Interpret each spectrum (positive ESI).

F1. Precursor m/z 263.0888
main peaks (over 20%):
199.0366 / 231.0628 [C11H12NaO4+]
other peaks (up to 20%):
203.0680 [C10H12NaO3+] / 213.0522 / 245.0784 [C12H14NaO4+] / 263.0890 [C12H16NaO5+ (precursor)]
ID: C12H16NaO5+; most likely C12H16O5 as [M+Na]+. No structure assigned. A better scan would help confirm this. Elutes at 3.8 min.

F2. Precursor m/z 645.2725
main peaks (over 20%):
261.1823 [C15H26NaO2+] / 451.2297 [C22H36NaO8+] / 469.2406 [C22H38NaO9+] / 645.2718 [C28H46NaO15+ (precursor)]
other peaks (up to 20%):
199.0213 [C6H8NaO6+] / 243.1716 [C15H24NaO+] / 249.0579 [C7H14NaO8+] / 401.1936 [C21H30NaO6+] / 419.2031 / 433.2193 [C22H34NaO7+] / 435.2353 [C22H36NaO7+] / 437.2142 [C21H34NaO8+] / 439.2332 [C23H35O8+] / 453.2475
ID: C28H46NaO15+; most likely C28H46O15 as [M+Na]+. No structure assigned. Elutes at 3.9 min.

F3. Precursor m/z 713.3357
main peaks (over 20%):
713.3324 [C33H54NaO15+ (precursor)]
other peaks (up to 20%):
107.0858 [C8H11+] / 135.0804 [C9H11O+] / 163.0753 [C10H11O2+] / 164.0787 / 177.0547 [C10H9O3+] / 178.0583 / 179.0339 [C9H7O4+] / 327.1438 [C16H23O7+] / 328.1476 / 467.1889 [C21H32NaO10+] / 469.2040 [C21H34NaO10+] / 487.2161 [C21H36NaO11+] / 695.3191
ID: Tentative composition C33H54NaO15+. Another ion of the same compound would help confirm this. Elutes at 4.1 min.

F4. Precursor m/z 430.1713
main peaks (over 20%):
85.0290 [C4H5O2+] / 87.0082 [C3H3O3+] / 97.0289 [C5H5O2+] / 99.0445 [C5H7O2+] / 105.0186 [C3H5O4+] / 109.0287 [C6H5O2+] / 127.0391 [C6H7O3+] / 145.0495 [C6H9O4+] / 159.0288 [C6H7O5+]
other peaks (up to 20%):
81.0341 [C5H5O+] / 108.0447 / 126.0552 / 189.0909 [C12H13O2+] / 231.0499 [C9H11O7+]
ID: Tentatively C=CCc1ccc(OC2OC(COC(=O)CC(=O)O)C(O)C(O)C2O)c(OC)c1 or a related isomer (C19H24O10, [M+NH4]+). Elutes at 3.9 min.
Possible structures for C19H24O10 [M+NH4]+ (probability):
- C=CCc1ccc(OC2OC(COC(=O)CC(=O)O)C(O)C(O)C2O)c(OC)c1, p=0.26
- not listed, p=0.74

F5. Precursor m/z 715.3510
main peaks (over 20%):
715.3506 [C33H56NaO15+ (precursor)]
other peaks (up to 20%):
81.0341 [C5H5O+] / 85.0290 [C4H5O2+] / 97.0288 [C5H5O2+] / 121.1012 [C9H13+] / 193.1224 [C12H17O2+] / 243.0836 [C9H16NaO6+] / 251.1252 [C12H20NaO4+] / 269.1357 [C12H22NaO5+] / 443.1885 [C19H32NaO10+] / 469.2043 [C21H34NaO10+] / 487.2150 [C21H36NaO11+] / 671.3245 [C31H52NaO14+] / 697.3402 [C33H54NaO14+]
ID: Tentative composition C33H56NaO15+. Elutes at 3.9 min.

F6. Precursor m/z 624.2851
main peaks (over 20%):
81.0705 [C6H9+] / 93.0704 [C7H9+] / 95.0860 [C7H11+] / 105.0703 [C8H9+] / 107.0859 [C8H11+] / 109.1015 [C8H13+] / 119.0857 [C9H11+] / 133.1013 [C10H13+] / 147.1168 [C11H15+] / 177.0545 [C10H9O3+] / 203.1794 [C15H23+]
other peaks (up to 20%):
135.1168 [C10H15+] / 161.1324 [C12H17+] / 163.1480 [C12H19+]
ID: C27H46NO15+; most likely C27H42O15 as [M+NH4]+. No structure assigned. Elutes at 4.1 min.

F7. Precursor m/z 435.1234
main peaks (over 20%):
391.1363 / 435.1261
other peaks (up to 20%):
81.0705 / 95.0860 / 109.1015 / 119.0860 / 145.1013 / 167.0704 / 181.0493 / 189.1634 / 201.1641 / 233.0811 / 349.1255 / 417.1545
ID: Fragments with one fitting formula: 145.1013 C11H13+, 119.0860 C9H11+, 109.1015 C8H13+, 95.0860 C7H11+, 81.0705 C6H9+. Ranked ion formulas (unconfirmed): C16H23N2O12+ (82% of fragment height). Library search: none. Elutes at 3.9 min.

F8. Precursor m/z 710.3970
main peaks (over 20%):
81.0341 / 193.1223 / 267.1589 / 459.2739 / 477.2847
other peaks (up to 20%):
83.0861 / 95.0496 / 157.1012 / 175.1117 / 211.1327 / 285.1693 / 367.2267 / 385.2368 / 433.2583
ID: Fragments with one fitting formula: 157.1012 C12H13+, 95.0496 C6H7O+, 83.0861 C6H11+, 81.0341 C5H5O+. Formula: undetermined. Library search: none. Elutes at 3.9 min.

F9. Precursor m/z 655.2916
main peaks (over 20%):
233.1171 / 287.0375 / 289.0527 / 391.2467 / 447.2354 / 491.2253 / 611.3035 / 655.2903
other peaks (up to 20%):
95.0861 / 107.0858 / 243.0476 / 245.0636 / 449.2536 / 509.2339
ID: Precursor loses CO2 to 611.3035, C6H10O4 to 509.2339. Fragments with one fitting formula: 107.0858 C8H11+, 95.0861 C7H11+. Formula: undetermined. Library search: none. Elutes at 4.1 min.

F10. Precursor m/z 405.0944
main peaks (over 20%):
307.0211 [C15H8NaO6+] / 405.0943 [C21H18NaO7+ (precursor)]
other peaks (up to 20%):
279.0263 [C14H8NaO5+] / 308.0292
ID: C21H18NaO7+; most likely C21H18O7 as [M+Na]+. No structure assigned. Elutes at 4.0 min.

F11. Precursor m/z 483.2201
main peaks (over 20%):
235.1328 [C14H19O3+] / 483.2197 [C22H36NaO10+ (precursor)]
other peaks (up to 20%):
85.0290 [C4H5O2+] / 95.0861 / 105.0189 / 109.0290 / 127.0393 [C6H7O3+] / 153.0186 / 217.1230 [C14H17O2+] / 257.0441 [C14H9O5+] / 259.0598 [C14H11O5+] / 285.0390 / 303.0498 / 321.1666
ID: Tentative composition C22H36NaO10+. Elutes at 4.0 min.

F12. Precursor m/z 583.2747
main peaks (over 20%):
405.2245 [C21H34NaO6+] / 407.2402 [C21H36NaO6+] / 583.2721 [C27H44NaO12+ (precursor)]
other peaks (up to 20%):
81.0705 [C6H9+] / 85.0291 [C4H5O2+] / 137.0599 [C8H9O2+] / 145.0283 [C9H5O2+] / 146.0320 / 177.0546 [C10H9O3+] / 178.0579 / 201.0369 [C6H10NaO6+] / 203.0527 [C6H12NaO6+] / 403.2088 [C21H32NaO6+] / 423.2349 [C21H36NaO7+]
ID: Tentative composition C27H44NaO12+. Elutes at 3.9 min.

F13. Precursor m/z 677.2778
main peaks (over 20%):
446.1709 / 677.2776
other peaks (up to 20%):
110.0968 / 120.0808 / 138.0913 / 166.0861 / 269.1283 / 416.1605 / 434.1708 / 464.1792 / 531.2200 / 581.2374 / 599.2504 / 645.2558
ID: Precursor loses C6H10O4 to 531.2200. Fragments with one fitting formula: 138.0913 C8H12NO+, 120.0808 C8H10N+, 110.0968 C7H12N+. Often a marker: 120.0808 (phenylalanine immonium); isomers are possible. Formula: undetermined. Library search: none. Elutes at 4.1 min.

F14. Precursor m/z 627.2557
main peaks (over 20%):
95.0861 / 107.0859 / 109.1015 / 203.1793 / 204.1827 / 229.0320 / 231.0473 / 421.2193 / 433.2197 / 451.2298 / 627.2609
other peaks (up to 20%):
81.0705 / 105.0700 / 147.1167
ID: Fragments with one fitting formula: 147.1167 C11H15+, 109.1015 C8H13+, 107.0859 C8H11+, 105.0700 C8H9+, 95.0861 C7H11+, 81.0705 C6H9+. Formula: undetermined. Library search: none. Elutes at 3.9 min.

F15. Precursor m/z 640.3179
main peaks (over 20%):
81.0704 [C6H9+] / 93.0703 [C7H9+] / 95.0860 [C7H11+] / 105.0702 [C8H9+] / 107.0858 [C8H11+] / 109.1015 [C8H13+] / 119.0857 [C9H11+] / 133.1012 [C10H13+] / 147.1168 [C11H15+] / 203.1793 [C15H23+]
other peaks (up to 20%):
121.1013 [C9H13+] / 123.1169 [C9H15+] / 135.1168 [C10H15+] / 161.1324 [C12H17+]
ID: C28H50NO15+; most likely C28H46O15 as [M+NH4]+. No structure assigned. Another ion of the same compound would help confirm this. Elutes at 3.8 min.

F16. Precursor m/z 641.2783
main peaks (over 20%):
229.0315 [C7H10NaO7+] / 433.2202 [C22H34NaO7+] / 435.2352 [C22H36NaO7+] / 641.2753 [C29H46NaO14+ (precursor)]
other peaks (up to 20%):
81.0706 [C6H9+] / 95.0861 [C7H11+] / 107.0860 [C8H11+] / 109.1016 [C8H13+] / 147.1173 [C11H15+] / 181.0497 [C9H9O4+] / 203.1790 [C15H23+] / 204.1828 / 231.0476 [C7H12NaO7+] / 451.2270
ID: Tentative composition C29H46NaO14+. Elutes at 4.1 min.

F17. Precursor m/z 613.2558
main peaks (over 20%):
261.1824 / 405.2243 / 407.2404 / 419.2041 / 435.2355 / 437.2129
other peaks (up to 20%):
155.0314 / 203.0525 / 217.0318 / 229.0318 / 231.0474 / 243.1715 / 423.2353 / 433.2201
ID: Formula: undetermined. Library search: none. Elutes at 3.9 min.

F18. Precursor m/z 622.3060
main peaks (over 20%):
81.0704 [C6H9+] / 93.0704 [C7H9+] / 95.0860 [C7H11+] / 105.0703 [C8H9+] / 107.0859 [C8H11+] / 109.1015 [C8H13+] / 119.0858 [C9H11+] / 121.1013 [C9H13+] / 133.1012 [C10H13+] / 135.1169 [C10H15+] / 147.1168 [C11H15+] / 161.1324 [C12H17+] / 203.1793 [C15H23+]
other peaks (up to 20%):
163.1481 [C12H19+]
ID: Tentative composition C28H48NO14+. Elutes at 4.0 min.

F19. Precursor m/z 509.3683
main peaks (over 20%):
81.0705 [C6H9+] / 83.0861 [C6H11+] / 95.0860 [C7H11+] / 97.1016 [C7H13+] / 109.1015 [C8H13+] / 111.1172 [C8H15+] / 123.1170 [C9H15+] / 125.1326 [C9H17+] / 137.1325 [C10H17+] / 149.1325 [C11H17+] / 151.1482 [C11H19+] / 167.1430 [C11H19O+] / 275.2730 [C20H35+] / 293.2837
ID: Tentative composition C26H53O9+. Elutes at 4.0 min.

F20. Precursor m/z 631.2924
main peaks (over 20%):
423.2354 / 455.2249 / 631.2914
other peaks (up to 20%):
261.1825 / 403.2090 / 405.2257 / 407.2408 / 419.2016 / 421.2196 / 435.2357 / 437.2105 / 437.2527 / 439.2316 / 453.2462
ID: Formula: undetermined. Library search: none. Elutes at 3.8 min.

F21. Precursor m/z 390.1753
main peaks (over 20%):
107.0859 [C8H11+] / 123.1170 [C9H15+] / 135.0805 [C9H11O+] / 163.0753 [C10H11O2+] / 169.1222 [C10H17O2+] / 181.0859 [C10H13O3+]
other peaks (up to 20%):
81.0705 [C6H9+] / 95.0860 [C7H11+] / 151.1117 [C10H15O+] / 169.0130 [C7H5O5+] / 187.1328 [C10H19O3+] / 199.0963 [C10H15O4+] / 309.1331 [C16H21O6+] / 327.1437 [C16H23O7+]
ID: C17H28NO9+; most likely C17H24O9 as [M+NH4]+. No structure assigned. Elutes at 4.2 min.

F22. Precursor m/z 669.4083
main peaks (over 20%):
81.0705 [C6H9+] / 95.0860 [C7H11+] / 107.0859 [C8H11+] / 109.1016 [C8H13+] / 121.1014 [C9H13+] / 123.1170 [C9H15+] / 135.1169 [C10H15+] / 137.1326 [C10H17+] / 149.1325 [C11H17+] / 163.1481 [C12H19+] / 273.2576 [C20H33+] / 291.2683 [C20H35O+] / 297.2789 [C19H37O2+] / 309.2786 [C20H37O2+]
ID: C32H61O14+; most likely C32H60O14 as [M+H]+. No structure assigned. Likely class: Fatty Acyls. Elutes at 3.8 min.

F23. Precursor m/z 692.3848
main peaks (over 20%):
81.0341 [C5H5O+] / 83.0861 [C6H11+] / 95.0496 [C6H7O+] / 175.1116 [C12H15O+] / 193.1222 [C12H17O2+] / 211.1327 [C12H19O3+] / 267.1588 [C15H23O4+] / 285.1694 [C15H25O5+] / 495.2949 [C27H43O8+]
other peaks (up to 20%):
91.0547 [C7H7+] / 147.1167 [C11H15+] / 157.1011 [C12H13+] / 459.2738 / 477.2842
ID: Probably MGDG 24:4;O4, C33H54O14, as [M+NH4]+. Elutes at 4.2 min.

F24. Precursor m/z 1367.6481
main peaks (over 20%):
83.0497 [C5H7O+] / 85.0289 [C4H5O2+] / 97.0288 [C5H5O2+] / 111.0444 [C6H7O2+] / 129.0547 [C6H9O3+] / 187.1480 [C14H19+] / 201.1637 [C15H21+] / 203.1429 [C14H19O+] / 225.0755 [C11H13O5+] / 239.0912 [C12H15O5+] / 293.1228 [C12H21O8+] / 449.3047 [C30H41O3+] / 467.3152 [C30H43O4+] / 485.3259 [C30H45O5+]
ID: Tentative composition C64H103O31+. Elutes at 3.8 min.

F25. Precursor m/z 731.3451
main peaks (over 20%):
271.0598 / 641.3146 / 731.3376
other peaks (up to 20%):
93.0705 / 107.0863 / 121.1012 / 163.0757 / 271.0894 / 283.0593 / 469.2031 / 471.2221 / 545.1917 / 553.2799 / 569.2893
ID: Fragments with one fitting formula: 121.1012 C9H13+, 93.0705 C7H9+. Formula: undetermined. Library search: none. Elutes at 4.2 min.

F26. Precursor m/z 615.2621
main peaks (over 20%):
421.2195 [C21H34NaO7+] / 439.2300 [C21H36NaO8+] / 615.2615 [C27H44NaO14+ (precursor)]
other peaks (up to 20%):
199.0219 [C6H8NaO6+] / 201.0371 [C6H10NaO6+] / 217.0320 [C6H10NaO7+] / 219.0477 [C6H12NaO7+] / 235.0425 [C6H12NaO8+] / 261.1820 [C15H26NaO2+] / 403.2096 [C21H32NaO6+] / 405.2247 [C21H34NaO6+] / 407.2392 / 423.2348 [C21H36NaO7+] / 437.2108
ID: C27H44NaO14+; most likely C27H44O14 as [M+Na]+. No structure assigned. Another ion of the same compound would help confirm this. Elutes at 3.8 min.

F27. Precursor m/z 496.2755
main peaks (over 20%):
81.0705 [C6H9+] / 85.0290 [C4H5O2+] / 95.0860 [C7H11+] / 97.0289 [C5H5O2+] / 127.0391 [C6H7O3+] / 137.1325 [C10H17+] / 145.0495 [C6H9O4+]
other peaks (up to 20%):
91.0396 / 99.0448 [C5H7O2+] / 109.0284 [C6H5O2+] / 109.1016 [C8H13+] / 163.0601 [C6H11O5+] / 281.2473 [C18H33O2+] / 325.1141 [C12H21O10+]
ID: Tentatively Jasminoside N, CC(C)=CCCC(C)=CCOC1OC(COC2OC(CO)C(O)C(O)C2O)C(O)C(O)C1O or a related isomer (C22H38O11, [M+NH4]+). Likely class: Prenol lipids. Elutes at 3.8 min.
Possible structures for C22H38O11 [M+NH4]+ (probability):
- Jasminoside N, CC(C)=CCCC(C)=CCOC1OC(COC2OC(CO)C(O)C(O)C2O)C(O)C(O)C1O, p=0.12
- C=CC(C)(CCC=C(C)C)OC1OC(CO)C(OC2OC(CO)C(O)C(O)C2O)C(O)C1O, p=0.09
- CC(C)=CCCC(C)=CCOC1OC(CO)C(OC2OC(CO)C(O)C(O)C2O)C(O)C1O, p=0.06
- C=CC(C)(CCC=C(C)C)OC1OC(COC2OC(CO)C(O)C(O)C2O)C(O)C(O)C1O (in silico), p=0.03
- not listed, p=0.70

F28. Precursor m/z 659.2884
main peaks (over 20%):
433.2196 [C22H34NaO7+] / 435.2355 [C22H36NaO7+] / 451.2303 [C22H36NaO8+] / 453.2445 / 659.2890 [C29H48NaO15+ (precursor)]
other peaks (up to 20%):
151.0000 [C5H4NaO4+] / 199.0206 / 229.0317 [C7H10NaO7+] / 231.0471 [C7H12NaO7+] / 261.1819 / 403.2083 / 609.2543 / 627.2592 / 641.2794 [C29H46NaO14+]
ID: Tentative composition C29H48NaO15+. Elutes at 4.0 min.

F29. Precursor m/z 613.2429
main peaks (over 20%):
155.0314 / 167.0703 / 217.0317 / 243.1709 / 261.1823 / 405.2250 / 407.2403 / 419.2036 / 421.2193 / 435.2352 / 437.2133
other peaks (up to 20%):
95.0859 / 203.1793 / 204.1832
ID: Fragments with one fitting formula: 95.0859 C7H11+. Formula: undetermined. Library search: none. Elutes at 3.8 min.

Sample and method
Species: Stachytarpheta cayennensis
Instrument: Q Exactive
Sample metadata: method: C18 reverse phase, positive mode, Q Exactive; latitude and longitude as deposited: 21.63 N, 158.05 W; material: plant; extract: methanol-water (4:1)
Study: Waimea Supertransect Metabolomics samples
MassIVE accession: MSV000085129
